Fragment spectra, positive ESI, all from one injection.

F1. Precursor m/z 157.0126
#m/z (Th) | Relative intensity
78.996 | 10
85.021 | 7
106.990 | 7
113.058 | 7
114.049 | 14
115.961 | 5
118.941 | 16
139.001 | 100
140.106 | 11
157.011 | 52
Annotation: Ion formula probably C6H5O5+. Retention time: 1.0 min.

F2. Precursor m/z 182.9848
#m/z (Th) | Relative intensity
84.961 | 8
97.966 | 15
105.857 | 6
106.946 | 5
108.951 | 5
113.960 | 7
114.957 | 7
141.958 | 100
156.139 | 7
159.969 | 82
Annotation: Reads as inorganic or metal-containing ion. Retention time: 1.3 min.

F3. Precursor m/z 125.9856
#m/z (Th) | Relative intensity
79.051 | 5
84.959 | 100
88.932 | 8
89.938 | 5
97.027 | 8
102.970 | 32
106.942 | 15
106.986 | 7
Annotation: Reads as inorganic or metal-containing ion. Retention time: 1.1 min.

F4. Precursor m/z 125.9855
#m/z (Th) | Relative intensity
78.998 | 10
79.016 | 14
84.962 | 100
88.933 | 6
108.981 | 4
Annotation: Reads as inorganic or metal-containing ion. Retention time: 0.7 min.

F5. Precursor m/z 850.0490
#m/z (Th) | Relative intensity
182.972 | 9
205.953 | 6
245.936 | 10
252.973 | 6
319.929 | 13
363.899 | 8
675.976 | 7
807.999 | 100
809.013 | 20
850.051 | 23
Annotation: Losses from the precursor: C3H6 to 807.999. No formula scored well. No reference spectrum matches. Retention time: 1.2 min.

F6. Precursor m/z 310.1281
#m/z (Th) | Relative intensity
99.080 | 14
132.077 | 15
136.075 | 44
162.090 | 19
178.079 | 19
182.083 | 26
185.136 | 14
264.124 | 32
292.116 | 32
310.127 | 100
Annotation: The ion is C15H20NO6+. Retention time: 1.4 min.

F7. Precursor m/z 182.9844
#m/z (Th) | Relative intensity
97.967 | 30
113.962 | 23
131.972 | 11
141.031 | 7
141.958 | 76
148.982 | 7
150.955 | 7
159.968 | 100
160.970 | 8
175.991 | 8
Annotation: Reads as inorganic or metal-containing ion. Retention time: 1.3 min.

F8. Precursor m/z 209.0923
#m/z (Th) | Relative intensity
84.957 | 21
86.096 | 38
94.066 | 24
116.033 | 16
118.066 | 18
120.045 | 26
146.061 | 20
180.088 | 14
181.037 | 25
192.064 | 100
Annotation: C10H13N2O3+; most likely C10H12N2O3 as [M+H]+. No structure assigned. Retention time: 0.7 min.

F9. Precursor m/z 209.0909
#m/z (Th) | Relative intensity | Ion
84.959 | 13 | 
97.992 | 13 | 
105.033 | 15 | C7H5O+
120.045 | 50 | 
136.081 | 13 | 
136.953 | 15 | 
146.060 | 100 | C9H8NO+
174.047 | 14 | 
192.065 | 56 | C10H10NO3+
209.091 | 39 | C10H13N2O3+ (precursor)
Annotation: C10H13N2O3+; most likely C10H12N2O3 as [M+H]+. No structure assigned. Retention time: 0.7 min.

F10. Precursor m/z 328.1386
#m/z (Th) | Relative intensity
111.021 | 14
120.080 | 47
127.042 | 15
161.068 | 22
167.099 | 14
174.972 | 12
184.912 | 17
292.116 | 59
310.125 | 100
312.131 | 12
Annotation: The ion is C15H22NO7+. Retention time: 0.8 min.

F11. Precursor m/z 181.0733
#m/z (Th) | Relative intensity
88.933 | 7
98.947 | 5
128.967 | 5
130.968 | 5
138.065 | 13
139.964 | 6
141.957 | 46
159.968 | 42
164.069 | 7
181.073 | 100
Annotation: Reads as inorganic or metal-containing ion. A better scan would help confirm this. Retention time: 1.4 min.

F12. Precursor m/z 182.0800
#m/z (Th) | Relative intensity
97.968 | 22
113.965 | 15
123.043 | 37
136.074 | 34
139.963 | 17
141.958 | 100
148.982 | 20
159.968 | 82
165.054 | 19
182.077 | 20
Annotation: Ion formula probably C9H12NO3+. Much of the strong signal is not assigned to this ion. Retention time: 0.9 min.

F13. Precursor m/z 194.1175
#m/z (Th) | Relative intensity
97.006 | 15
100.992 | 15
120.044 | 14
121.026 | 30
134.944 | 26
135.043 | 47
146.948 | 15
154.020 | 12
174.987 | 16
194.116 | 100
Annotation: C11H16NO2+; most likely C11H15NO2 as [M+H]+. No structure assigned. Retention time: 1.4 min.

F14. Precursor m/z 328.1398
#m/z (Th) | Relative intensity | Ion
120.078 | 14 | 
130.067 | 12 | 
144.962 | 8 | 
162.088 | 13 | 
166.088 | 22 | 
264.120 | 12 | 
292.113 | 24 | 
299.097 | 9 | 
310.128 | 100 | C15H20NO6+
311.129 | 21 | 
Annotation: C15H22NO7+; most likely C15H21NO7 as [M+H]+. No structure assigned. A better scan would help confirm this. Retention time: 0.7 min.

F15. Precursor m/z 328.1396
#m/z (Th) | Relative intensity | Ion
120.082 | 18 | 
132.079 | 8 | 
152.070 | 9 | C8H10NO2+
166.083 | 14 | 
264.125 | 12 | 
292.119 | 22 | 
310.128 | 100 | C15H20NO6+
311.135 | 26 | C15H21NO6+•
326.009 | 7 | 
328.140 | 26 | C15H22NO7+ (precursor)
Annotation: C15H22NO7+; most likely C15H21NO7 as [M+H]+. No structure assigned. A better scan would help confirm this. Retention time: 1.3 min.
Structure candidates for C15H21NO7 [M+H]+, most likely first: O=CC(NC(Cc1ccccc1)C(=O)O)C(O)C(O)C(O)CO 12% | not listed 88%

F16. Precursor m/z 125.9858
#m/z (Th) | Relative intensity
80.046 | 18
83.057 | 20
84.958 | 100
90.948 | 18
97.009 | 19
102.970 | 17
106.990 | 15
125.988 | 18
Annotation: Likely calcium adduct ion: CaC3H4NO2+. Retention time: 1.3 min.

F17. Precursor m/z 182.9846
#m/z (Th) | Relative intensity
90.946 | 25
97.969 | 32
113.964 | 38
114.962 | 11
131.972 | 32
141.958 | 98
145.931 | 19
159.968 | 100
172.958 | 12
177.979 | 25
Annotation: Reads as inorganic or metal-containing ion. Retention time: 1.3 min.

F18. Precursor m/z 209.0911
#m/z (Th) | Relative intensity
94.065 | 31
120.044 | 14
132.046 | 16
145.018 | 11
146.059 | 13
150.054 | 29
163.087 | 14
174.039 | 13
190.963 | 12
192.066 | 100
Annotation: The ion is C10H13N2O3+. Retention time: 1.0 min.

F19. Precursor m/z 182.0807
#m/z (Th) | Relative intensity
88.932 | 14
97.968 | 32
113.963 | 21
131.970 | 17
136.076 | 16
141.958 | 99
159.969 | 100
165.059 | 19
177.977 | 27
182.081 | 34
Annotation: Ion formula probably C9H12NO3+. Much of the strong signal is not assigned to this ion. Retention time: 0.8 min.

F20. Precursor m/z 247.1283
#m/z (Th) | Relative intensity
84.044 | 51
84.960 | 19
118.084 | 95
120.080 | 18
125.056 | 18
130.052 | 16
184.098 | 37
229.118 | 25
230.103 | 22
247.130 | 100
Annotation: Losses from the precursor: H2O to 229.118. By mass alone: 84.044 C4H6NO+. No formula scored well. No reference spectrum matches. Retention time: 1.1 min.

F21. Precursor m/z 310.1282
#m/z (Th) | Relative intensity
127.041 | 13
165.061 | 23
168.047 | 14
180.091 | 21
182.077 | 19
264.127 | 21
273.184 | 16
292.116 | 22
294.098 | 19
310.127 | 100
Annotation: The ion is C15H20NO6+. A better scan would help confirm this. Retention time: 1.4 min.

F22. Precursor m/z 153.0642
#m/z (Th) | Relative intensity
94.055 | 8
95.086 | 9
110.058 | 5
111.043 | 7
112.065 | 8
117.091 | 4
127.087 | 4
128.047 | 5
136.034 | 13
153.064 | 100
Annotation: Losses from the precursor: HNCO to 110.058. No formula scored well. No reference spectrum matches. Retention time: 0.8 min.

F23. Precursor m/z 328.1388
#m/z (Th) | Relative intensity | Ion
120.082 | 11 | 
132.080 | 21 | C9H10N+
166.081 | 9 | 
244.095 | 8 | C14H14NO3+
246.110 | 9 | C14H16NO3+
264.125 | 15 | 
292.119 | 22 | 
310.128 | 100 | C15H20NO6+
311.133 | 12 | 
328.142 | 17 | 
Annotation: C15H22NO7+; most likely C15H21NO7 as [M+H]+. No structure assigned. Retention time: 1.3 min.

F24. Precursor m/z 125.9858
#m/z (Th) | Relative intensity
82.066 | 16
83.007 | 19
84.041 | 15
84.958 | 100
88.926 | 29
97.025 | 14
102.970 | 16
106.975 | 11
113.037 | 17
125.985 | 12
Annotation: Reads as inorganic or metal-containing ion. A better scan would help confirm this. Retention time: 1.3 min.

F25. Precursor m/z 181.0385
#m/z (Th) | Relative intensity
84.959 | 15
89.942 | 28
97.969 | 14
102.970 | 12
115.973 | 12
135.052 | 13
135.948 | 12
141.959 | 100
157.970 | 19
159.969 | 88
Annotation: Reads as inorganic or metal-containing ion. Retention time: 1.2 min.

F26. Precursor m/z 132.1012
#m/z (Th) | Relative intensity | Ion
75.026 | 4 | 
84.956 | 2 | 
85.084 | 3 | 
86.096 | 100 | C5H12N+
87.043 | 4 | 
88.989 | 4 | 
103.050 | 11 | 
113.059 | 5 | 
125.025 | 4 | 
132.103 | 64 | C6H14NO2+ (precursor)
Annotation: [M+H]+ of C6H13NO2; a weak lead is Leucine, CC(C)CC(N)C(=O)O or something close to it. Class: Carboxylic acids and derivatives. Retention time: 0.9 min.
Structure candidates for C6H13NO2 [M+H]+, most likely first: Leucine, CC(C)CC(N)C(=O)O 59% | Isoleucine, CCC(C)C(N)C(=O)O 5% | not listed 36%

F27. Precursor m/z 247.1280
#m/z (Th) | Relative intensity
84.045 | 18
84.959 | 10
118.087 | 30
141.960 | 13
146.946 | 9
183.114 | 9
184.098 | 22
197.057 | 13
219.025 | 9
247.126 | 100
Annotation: The ion is C10H19N2O5+. A better scan would help confirm this. Retention time: 1.1 min.

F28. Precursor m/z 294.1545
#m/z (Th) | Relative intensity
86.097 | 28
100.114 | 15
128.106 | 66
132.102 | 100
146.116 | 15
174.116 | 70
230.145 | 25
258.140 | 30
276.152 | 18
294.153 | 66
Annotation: The ion is C12H24NO7+. A better scan would help confirm this. Retention time: 1.1 min.

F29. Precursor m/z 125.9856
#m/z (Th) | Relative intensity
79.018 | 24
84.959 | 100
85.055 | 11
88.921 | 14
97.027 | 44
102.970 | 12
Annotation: Reads as inorganic or metal-containing ion. A better scan would help confirm this. Retention time: 1.2 min.

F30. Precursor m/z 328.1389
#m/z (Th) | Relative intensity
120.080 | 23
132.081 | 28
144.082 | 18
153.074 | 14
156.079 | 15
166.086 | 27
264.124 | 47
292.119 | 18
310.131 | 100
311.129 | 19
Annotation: C15H22NO7+; most likely C15H21NO7 as [M+H]+. No structure assigned. Retention time: 0.7 min.

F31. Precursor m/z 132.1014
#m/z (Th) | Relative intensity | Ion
84.954 | 8 | 
86.096 | 100 | C5H12N+
86.121 | 5 | 
87.046 | 8 | 
103.053 | 27 | 
104.051 | 4 | 
116.069 | 1 | 
132.102 | 66 | C6H14NO2+ (precursor)
Annotation: [M+H]+ of C6H13NO2; a weak lead is Leucine, CC(C)CC(N)C(=O)O or something close to it. Class: Carboxylic acids and derivatives. Retention time: 0.9 min.
Structure candidates for C6H13NO2 [M+H]+, most likely first: Leucine, CC(C)CC(N)C(=O)O 59% | Isoleucine, CCC(C)C(N)C(=O)O 5% | not listed 36%

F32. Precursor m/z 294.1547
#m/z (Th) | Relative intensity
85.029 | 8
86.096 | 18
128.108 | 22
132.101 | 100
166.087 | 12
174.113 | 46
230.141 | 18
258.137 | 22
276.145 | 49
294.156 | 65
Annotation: Losses from the precursor: H2O to 276.145, C6H10O5 to 132.101. By mass alone: 86.096 C5H12N+, 85.029 C4H5O2+. No formula scored well. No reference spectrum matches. Retention time: 1.2 min.

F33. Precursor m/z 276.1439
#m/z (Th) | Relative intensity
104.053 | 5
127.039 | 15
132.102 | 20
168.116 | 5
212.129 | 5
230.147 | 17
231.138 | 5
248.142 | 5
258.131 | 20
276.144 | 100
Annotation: The ion is C12H22NO6+. A better scan would help confirm this. Retention time: 0.7 min.

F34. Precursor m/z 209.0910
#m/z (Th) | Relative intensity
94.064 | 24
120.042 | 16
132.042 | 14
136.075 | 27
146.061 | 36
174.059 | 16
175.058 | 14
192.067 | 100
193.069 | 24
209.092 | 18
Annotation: The ion is C10H13N2O3+. A better scan would help confirm this. Retention time: 1.0 min.

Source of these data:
Organism: Homo sapiens
MS platform: maXis 4G
Preparation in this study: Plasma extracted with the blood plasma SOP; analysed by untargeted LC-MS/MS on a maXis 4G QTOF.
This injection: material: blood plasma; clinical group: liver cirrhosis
Dataset: Nobel twin study blood plasma
MassIVE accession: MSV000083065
